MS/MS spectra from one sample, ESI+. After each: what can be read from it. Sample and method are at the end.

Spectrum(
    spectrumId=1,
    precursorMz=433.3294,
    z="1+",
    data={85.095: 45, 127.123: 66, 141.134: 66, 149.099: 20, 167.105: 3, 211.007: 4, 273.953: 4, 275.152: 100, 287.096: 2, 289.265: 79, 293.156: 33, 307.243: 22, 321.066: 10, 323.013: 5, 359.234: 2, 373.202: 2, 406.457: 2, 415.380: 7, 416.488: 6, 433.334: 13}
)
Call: Tentative composition C27H45O4+. This scan alone may not settle the call. Much of the strong signal is not assigned to this ion. tR 5185 s.

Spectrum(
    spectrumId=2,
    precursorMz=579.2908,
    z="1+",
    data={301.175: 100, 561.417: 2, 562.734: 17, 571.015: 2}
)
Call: Tentative composition C32H44NaO8+. This scan alone may not settle the call. tR 5187 s.

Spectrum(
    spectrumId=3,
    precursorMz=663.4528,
    data={439.201: (4, "C26H32O4P+"), 495.264: (65, "C30H40O4P+"), 551.327: (100, "C34H48O4P+"), 607.389: (56, "C38H56O4P+ loss of C4H8"), 663.451: (13, "C42H64O4P+ precursor")}
)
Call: Likely Tris(2,4-di-tert-butylphenyl)phosphate, CC(C)(C)c1ccc(OP(=O)(Oc2ccc(C(C)(C)C)cc2C(C)(C)C)Oc2ccc(C(C)(C)C)cc2C(C)(C)C)c(C(C)(C)C)c1 or a close isomer (C42H63O4P, [M+H]+). Likely class: Organic phosphoric acids and derivatives. (p = 0.75). tR 5173 s.
Chance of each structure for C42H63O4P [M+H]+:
- 0.43 Tris(2,4-di-tert-butylphenyl)phosphate, CC(C)(C)c1ccc(OP(=O)(Oc2ccc(C(C)(C)C)cc2C(C)(C)C)Oc2ccc(C(C)(C)C)cc2C(C)(C)C)c(C(C)(C)C)c1
- 0.04 tris(3,5-ditert-butylphenyl) phosphate, CC(C)(C)c1cc(OP(=O)(Oc2cc(C(C)(C)C)cc(C(C)(C)C)c2)Oc2cc(C(C)(C)C)cc(C(C)(C)C)c2)cc(C(C)(C)C)c1
- 0.53 something else

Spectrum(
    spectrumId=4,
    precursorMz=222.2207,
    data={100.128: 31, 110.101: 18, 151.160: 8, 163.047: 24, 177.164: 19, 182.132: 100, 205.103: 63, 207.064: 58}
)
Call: Tentative composition C15H28N+. tR 5191 s.

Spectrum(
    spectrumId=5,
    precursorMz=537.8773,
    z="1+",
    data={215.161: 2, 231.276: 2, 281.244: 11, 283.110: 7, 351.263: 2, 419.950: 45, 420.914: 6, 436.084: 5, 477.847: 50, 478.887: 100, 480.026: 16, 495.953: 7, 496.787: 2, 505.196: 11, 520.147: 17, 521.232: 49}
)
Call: Likely inorganic or metal-containing ion. This scan alone may not settle the call. (p = 0.78). tR 5177 s.

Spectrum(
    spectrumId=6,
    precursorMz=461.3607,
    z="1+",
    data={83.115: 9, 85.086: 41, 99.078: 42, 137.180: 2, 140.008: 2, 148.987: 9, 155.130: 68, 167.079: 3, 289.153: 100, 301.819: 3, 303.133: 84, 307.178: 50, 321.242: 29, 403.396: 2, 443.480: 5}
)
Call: Composition C29H49O4+; not identified further. Another ion of the same compound would help confirm this. Much of the strong signal is not assigned to this ion. tR 5194 s.

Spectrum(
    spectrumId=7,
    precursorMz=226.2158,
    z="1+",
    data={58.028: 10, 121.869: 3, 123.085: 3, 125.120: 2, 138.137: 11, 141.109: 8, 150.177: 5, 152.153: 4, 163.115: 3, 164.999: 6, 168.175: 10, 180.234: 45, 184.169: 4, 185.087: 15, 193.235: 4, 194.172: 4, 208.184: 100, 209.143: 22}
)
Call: Tentative composition C14H28NO+. Another ion of the same compound would help confirm this. tR 5171 s.

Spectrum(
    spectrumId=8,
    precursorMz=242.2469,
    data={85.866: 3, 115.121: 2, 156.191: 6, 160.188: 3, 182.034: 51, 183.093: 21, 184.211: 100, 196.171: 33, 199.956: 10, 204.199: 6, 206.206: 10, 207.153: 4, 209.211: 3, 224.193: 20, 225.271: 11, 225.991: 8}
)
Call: Tentative composition C15H32NO+. This scan alone may not settle the call. Much of the strong signal is not assigned to this ion. tR 5178 s.

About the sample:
Organism: Homo sapiens
Instrument: LTQ Orbitrap Velos
Extract: MPLEx chloroform phase (lipids)
Method: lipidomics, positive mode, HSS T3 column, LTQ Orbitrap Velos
Time: 0 h
Treatment: icMERS-CoV infection
Material: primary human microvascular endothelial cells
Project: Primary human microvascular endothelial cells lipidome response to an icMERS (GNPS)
